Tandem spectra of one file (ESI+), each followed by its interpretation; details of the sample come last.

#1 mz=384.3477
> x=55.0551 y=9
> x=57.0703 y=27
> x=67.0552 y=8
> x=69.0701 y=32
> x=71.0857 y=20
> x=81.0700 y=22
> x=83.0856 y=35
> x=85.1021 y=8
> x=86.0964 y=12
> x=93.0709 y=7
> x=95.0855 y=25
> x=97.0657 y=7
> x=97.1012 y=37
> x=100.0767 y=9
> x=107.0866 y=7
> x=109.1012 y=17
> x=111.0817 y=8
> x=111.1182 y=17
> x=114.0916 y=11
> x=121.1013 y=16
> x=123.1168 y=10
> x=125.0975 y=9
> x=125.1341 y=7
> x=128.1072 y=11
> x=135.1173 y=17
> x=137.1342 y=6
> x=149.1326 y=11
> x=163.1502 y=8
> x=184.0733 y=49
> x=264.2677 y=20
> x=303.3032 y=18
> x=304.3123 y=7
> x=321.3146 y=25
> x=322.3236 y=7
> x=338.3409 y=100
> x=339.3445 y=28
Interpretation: Mass differences fit CH2O2 to 338.3409. Small ions: 149.1326 C11H17+, 135.1173 C10H15+, 128.1072 C7H14NO+, 123.1168 C9H15+, 121.1013 C9H13+, 114.0916 C6H12NO+, 109.1012 C8H13+, 100.0767 C5H10NO+, 97.1012 C7H13+, 97.0657 C6H9O+, 95.0855 C7H11+, 86.0964 C5H12N+, 85.1021 C6H13+, 83.0856 C6H11+, 81.0700 C6H9+, 71.0857 C5H11+, 69.0701 C5H9+, 67.0552 C5H7+, 57.0703 C4H9+, 55.0551 C4H7+. tR 5.7 min.

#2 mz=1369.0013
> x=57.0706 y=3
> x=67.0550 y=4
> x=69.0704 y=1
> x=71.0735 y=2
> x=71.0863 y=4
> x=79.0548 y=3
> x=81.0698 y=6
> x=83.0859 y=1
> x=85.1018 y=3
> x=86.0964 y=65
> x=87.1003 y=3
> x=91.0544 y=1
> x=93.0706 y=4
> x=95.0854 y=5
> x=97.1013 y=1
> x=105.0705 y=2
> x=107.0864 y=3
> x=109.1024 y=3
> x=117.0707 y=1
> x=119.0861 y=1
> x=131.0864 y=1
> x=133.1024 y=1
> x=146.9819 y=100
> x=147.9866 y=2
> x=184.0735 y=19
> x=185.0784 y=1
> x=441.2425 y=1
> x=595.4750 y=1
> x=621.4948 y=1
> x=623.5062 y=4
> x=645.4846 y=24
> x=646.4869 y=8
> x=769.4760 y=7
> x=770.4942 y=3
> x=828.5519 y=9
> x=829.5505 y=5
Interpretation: Small ions: 95.0854 C7H11+, 86.0964 C5H12N+, 81.0698 C6H9+. tR 5.7 min.

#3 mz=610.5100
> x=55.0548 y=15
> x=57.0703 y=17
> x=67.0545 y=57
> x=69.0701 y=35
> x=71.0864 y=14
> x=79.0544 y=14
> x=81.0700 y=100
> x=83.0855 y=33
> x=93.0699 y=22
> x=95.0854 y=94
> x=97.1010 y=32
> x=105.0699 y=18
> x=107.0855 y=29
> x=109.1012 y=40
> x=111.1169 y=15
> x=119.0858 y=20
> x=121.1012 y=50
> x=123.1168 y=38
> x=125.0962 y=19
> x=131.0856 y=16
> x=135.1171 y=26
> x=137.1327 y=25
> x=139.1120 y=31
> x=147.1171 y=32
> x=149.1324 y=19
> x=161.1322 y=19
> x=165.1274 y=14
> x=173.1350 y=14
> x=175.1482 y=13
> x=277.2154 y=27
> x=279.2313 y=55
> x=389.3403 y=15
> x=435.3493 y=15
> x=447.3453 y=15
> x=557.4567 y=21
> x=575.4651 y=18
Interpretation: Small ions: 161.1322 C12H17+, 149.1324 C11H17+, 147.1171 C11H15+, 139.1120 C9H15O+, 137.1327 C10H17+, 135.1171 C10H15+, 131.0856 C10H11+, 123.1168 C9H15+, 121.1012 C9H13+, 119.0858 C9H11+, 111.1169 C8H15+, 109.1012 C8H13+, 107.0855 C8H11+, 105.0699 C8H9+, 97.1010 C7H13+, 95.0854 C7H11+, 93.0699 C7H9+, 83.0855 C6H11+, 81.0700 C6H9+, 79.0544 C6H7+, 71.0864 C5H11+, 69.0701 C5H9+, 67.0545 C5H7+, 57.0703 C4H9+, 55.0548 C4H7+. tR 5.7 min.

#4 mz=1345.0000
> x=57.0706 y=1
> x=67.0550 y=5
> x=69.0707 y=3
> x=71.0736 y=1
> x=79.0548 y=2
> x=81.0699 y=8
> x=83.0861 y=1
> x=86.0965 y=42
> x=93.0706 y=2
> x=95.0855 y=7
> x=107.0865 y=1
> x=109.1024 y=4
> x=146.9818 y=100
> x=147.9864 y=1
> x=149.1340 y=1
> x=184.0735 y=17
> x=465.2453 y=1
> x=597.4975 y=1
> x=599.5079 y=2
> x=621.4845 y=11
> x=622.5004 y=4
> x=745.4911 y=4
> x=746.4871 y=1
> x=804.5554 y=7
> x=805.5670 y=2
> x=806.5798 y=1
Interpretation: Small ions: 95.0855 C7H11+, 86.0965 C5H12N+, 81.0699 C6H9+. tR 5.7 min.

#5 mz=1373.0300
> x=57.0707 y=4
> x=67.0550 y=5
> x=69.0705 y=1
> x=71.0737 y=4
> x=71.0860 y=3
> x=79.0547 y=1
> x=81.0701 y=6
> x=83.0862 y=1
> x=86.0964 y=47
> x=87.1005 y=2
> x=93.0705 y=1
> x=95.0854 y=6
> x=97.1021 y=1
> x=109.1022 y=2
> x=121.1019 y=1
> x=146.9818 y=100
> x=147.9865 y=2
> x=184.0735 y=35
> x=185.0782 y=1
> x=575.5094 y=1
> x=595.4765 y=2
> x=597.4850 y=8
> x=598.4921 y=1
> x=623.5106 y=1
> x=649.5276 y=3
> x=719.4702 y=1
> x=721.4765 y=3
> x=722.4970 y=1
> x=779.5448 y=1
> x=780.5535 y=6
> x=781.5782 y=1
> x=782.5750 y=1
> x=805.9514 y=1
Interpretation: Small ions: 95.0854 C7H11+, 86.0964 C5H12N+, 81.0701 C6H9+. tR 5.7 min.

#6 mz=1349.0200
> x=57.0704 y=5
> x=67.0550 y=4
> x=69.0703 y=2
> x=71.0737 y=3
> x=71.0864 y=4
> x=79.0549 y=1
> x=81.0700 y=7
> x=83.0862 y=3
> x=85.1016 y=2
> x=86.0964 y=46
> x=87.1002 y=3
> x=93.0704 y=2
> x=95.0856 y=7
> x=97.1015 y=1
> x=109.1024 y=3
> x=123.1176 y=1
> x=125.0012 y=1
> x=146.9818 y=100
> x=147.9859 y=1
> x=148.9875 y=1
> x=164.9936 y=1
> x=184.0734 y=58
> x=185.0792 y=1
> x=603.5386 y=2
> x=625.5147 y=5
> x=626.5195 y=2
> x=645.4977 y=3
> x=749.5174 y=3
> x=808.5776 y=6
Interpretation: Small ions: 95.0856 C7H11+, 86.0964 C5H12N+, 81.0700 C6H9+, 57.0704 C4H9+. tR 5.7 min.

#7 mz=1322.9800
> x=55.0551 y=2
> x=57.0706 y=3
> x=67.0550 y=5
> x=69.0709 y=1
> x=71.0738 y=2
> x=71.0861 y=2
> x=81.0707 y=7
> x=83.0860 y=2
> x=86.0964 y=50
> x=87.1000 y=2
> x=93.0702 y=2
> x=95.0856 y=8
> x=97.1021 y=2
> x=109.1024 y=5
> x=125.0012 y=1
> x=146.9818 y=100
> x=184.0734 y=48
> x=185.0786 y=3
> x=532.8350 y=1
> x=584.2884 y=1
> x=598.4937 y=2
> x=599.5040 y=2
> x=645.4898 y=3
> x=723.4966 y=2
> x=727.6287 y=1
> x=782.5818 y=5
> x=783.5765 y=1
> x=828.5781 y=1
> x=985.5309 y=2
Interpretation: Small ions: 95.0856 C7H11+, 86.0964 C5H12N+, 81.0707 C6H9+, 67.0550 C5H7+. tR 5.7 min.

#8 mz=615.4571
> x=55.0548 y=1
> x=57.0705 y=2 <C4H9+>
> x=67.0548 y=3 <C5H7+>
> x=69.0705 y=3 <C5H9+>
> x=71.0860 y=2 <C5H11+>
> x=81.0703 y=3 <C6H9+>
> x=83.0859 y=3 <C6H11+>
> x=87.0445 y=2 <C4H7O2+>
> x=95.0860 y=3 <C7H11+>
> x=104.9794 y=1
> x=109.1020 y=2 <C8H13+>
> x=123.1177 y=2 <C9H15+>
> x=126.8530 y=1
> x=133.1031 y=1
> x=147.1184 y=2
> x=161.1332 y=1
> x=195.1019 y=1
> x=219.8510 y=1
> x=245.2292 y=2
> x=263.2034 y=1
> x=281.2486 y=2 <C18H33O2+>
> x=283.7901 y=1
> x=299.2614 y=5
> x=335.2183 y=12 <C18H32NaO4+>
> x=337.2343 y=38 <C18H34NaO4+>
> x=338.2436 y=7
> x=339.2518 y=11
> x=468.8042 y=2
> x=485.4015 y=1
> x=599.4743 y=7
> x=615.4586 y=100 <C36H64NaO6+ precursor>
Interpretation: Tentative composition C36H64NaO6+. This ion alone may not settle the call. tR 5.7 min.

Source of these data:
Species: Homo sapiens
Mass spectrometer: Q Exactive
Preparation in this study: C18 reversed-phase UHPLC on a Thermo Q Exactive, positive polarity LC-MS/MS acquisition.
Method: C18 RP-UHPLC, positive mode, Q Exactive
Material: blood plasma
Project: ONR HumanStudy
Keywords: Sleep
